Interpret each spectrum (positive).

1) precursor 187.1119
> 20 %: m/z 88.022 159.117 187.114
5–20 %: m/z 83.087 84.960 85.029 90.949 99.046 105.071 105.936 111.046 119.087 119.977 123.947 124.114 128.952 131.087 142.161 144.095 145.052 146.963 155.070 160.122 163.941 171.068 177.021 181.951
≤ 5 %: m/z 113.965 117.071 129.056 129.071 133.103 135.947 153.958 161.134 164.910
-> Ion formula probably C13H15O+. A better scan would help confirm this. Retention 320 s.

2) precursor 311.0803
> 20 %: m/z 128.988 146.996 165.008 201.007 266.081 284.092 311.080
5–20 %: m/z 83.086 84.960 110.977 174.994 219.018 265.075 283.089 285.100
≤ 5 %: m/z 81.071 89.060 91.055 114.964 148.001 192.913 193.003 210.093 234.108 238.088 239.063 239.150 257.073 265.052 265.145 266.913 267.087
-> Reads as metal adduct ion. Estimated probability 0.62. Retention 318 s.

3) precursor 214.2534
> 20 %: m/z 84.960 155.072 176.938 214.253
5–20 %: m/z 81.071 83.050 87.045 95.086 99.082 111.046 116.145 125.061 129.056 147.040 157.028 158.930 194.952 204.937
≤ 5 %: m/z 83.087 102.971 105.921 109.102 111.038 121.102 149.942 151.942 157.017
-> Ion formula probably C14H32N+. This spectrum alone may not be enough to confirm it. Some main peaks are unassigned, so the spectrum may be mixed. Retention 336 s.

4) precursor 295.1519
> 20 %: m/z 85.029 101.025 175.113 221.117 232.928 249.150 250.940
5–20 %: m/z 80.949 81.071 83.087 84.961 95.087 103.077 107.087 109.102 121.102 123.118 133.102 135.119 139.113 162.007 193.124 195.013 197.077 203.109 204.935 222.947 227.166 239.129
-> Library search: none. No confident formula. Small ions: 139.113 C9H15O+, 135.119 C10H15+, 133.102 C10H13+, 123.118 C9H15+, 121.102 C9H13+, 109.102 C8H13+, 107.087 C8H11+, 95.087 C7H11+, 85.029 C4H5O2+, 83.087 C6H11+, 81.071 C6H9+. Retention 319 s.

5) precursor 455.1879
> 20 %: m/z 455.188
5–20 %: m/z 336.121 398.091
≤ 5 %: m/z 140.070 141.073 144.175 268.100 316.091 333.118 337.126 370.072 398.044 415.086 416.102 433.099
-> Composition C20H32NaO10+; not identified further. Another ion of the same compound would help confirm this. Retention 312 s.

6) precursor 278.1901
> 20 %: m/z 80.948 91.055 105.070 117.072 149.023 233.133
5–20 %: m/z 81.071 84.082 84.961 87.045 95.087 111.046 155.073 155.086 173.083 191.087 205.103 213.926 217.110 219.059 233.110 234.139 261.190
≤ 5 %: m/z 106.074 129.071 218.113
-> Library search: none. No confident formula. Losses from the precursor: C2H7N to 233.133. Small ions: 155.086 C12H11+, 117.072 C9H9+, 111.046 C6H7O2+, 105.070 C8H9+, 95.087 C7H11+, 91.055 C7H7+, 87.045 C4H7O2+, 84.082 C5H10N+, 81.071 C6H9+. Often a marker: 91.055 (benzyl or tropylium); isomers are possible. Retention 323 s.

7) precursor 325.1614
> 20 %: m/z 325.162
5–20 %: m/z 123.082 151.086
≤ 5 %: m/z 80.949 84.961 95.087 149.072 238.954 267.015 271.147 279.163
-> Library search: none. Candidate ion formulas, none certain: C12H25N2O8+ (52% of fragment height). Small ions: 123.082 C8H11O+, 95.087 C7H11+. Retention 332 s.

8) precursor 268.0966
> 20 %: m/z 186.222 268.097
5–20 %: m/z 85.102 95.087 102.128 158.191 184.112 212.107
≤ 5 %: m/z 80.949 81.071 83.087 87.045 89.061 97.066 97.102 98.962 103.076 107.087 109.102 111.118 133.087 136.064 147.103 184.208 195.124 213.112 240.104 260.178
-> Composition C16H14NO3+; not identified further. A better scan would help confirm this. Retention 325 s.

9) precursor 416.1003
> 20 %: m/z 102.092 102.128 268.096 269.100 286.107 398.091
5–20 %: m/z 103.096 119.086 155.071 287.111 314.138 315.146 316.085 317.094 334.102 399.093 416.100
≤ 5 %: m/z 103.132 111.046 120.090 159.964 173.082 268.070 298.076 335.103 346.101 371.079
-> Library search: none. Candidate ion formulas, none certain: C15H25NNaO7P2+ (92% of fragment height). Losses from the precursor: H2O to 398.091. Small ions: 119.086 C9H11+, 102.128 C6H16N+. Retention 312 s.

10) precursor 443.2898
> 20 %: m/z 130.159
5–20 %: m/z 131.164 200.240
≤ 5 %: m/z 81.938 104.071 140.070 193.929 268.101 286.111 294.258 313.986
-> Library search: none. Candidate ion formulas, none certain: C26H39N2O4+ (55% of fragment height). Small ions: 130.159 C8H20N+. Retention 334 s.

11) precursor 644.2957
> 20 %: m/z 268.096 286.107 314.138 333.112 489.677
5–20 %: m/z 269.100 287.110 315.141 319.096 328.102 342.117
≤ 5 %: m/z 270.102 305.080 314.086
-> Tentatively Coumarin 314, CCOC(=O)c1cc2cc3c4c(c2oc1=O)CCCN4CCC3 (C18H19NO4, [2M+NH4]+). Another ion of the same compound would help confirm this. Estimated probability 0.65. Retention 312 s.
Fragment ions: 314.086 C13H16NO8+; 268.096 C16H14NO3+

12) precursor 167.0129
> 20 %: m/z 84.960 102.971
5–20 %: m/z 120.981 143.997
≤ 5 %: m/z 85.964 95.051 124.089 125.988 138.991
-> Reads as inorganic or metal-containing ion. Estimated probability 0.80. Retention 321 s.

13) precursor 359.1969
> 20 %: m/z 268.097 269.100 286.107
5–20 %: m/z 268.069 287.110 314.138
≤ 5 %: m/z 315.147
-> Ion formula probably C20H27N2O4+. Some main peaks are unassigned, so the spectrum may be mixed. Retention 314 s.

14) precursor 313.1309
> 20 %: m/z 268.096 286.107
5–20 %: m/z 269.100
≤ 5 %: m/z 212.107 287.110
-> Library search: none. Candidate ion formulas, none certain: C16H17N4O3+ (77% of fragment height). Retention 313 s.

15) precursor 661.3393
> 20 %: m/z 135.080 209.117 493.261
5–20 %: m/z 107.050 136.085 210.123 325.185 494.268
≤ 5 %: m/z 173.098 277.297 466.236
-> Tentatively CC(C)(c1ccc(OCC(O)CO)cc1)c1ccc(OCC(O)COc2ccc(C(C)(C)c3ccc(OCC(O)CO)cc3)cc2)cc1 (C39H48O9, [M+H]+). Class: Benzene and substituted derivatives. Estimated probability 0.66. Retention 329 s.
Fragment ions: 493.261 C30H37O6+ (loss of C9H12O3); 325.185 C14H29O8+; 209.117 C12H17O3+; 135.080 C9H11O+; 107.050 C7H7O+
Possible structures for C39H48O9 [M+H]+ (probability): CC(C)(c1ccc(OCC(O)CO)cc1)c1ccc(OCC(O)COc2ccc(C(C)(C)c3ccc(OCC(O)CO)cc3)cc2)cc1 (0.66); COC(O)COc1ccc(C(C)(C)c2ccc(OCC(O)COc3ccc(C(C)(C)c4ccc(OCC(O)OC)cc4)cc3)cc2)cc1 (0.11); not listed (0.23)

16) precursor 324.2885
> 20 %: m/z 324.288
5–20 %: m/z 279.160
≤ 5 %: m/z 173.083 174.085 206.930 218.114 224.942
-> Composition C18H39NNaO2+; not identified further. Another ion of the same compound would help confirm this. Retention 326 s.

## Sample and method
Acquired on: Q Exactive
Study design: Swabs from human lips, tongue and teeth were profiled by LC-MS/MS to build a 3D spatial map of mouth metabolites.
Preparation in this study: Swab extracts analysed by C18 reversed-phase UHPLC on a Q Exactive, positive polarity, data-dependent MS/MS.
Run type: standard
Method: C18 RP-UHPLC, Q Exactive, positive mode
Data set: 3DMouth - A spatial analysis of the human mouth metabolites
Keywords: Human, Swab, Mouth, Teeth
Repository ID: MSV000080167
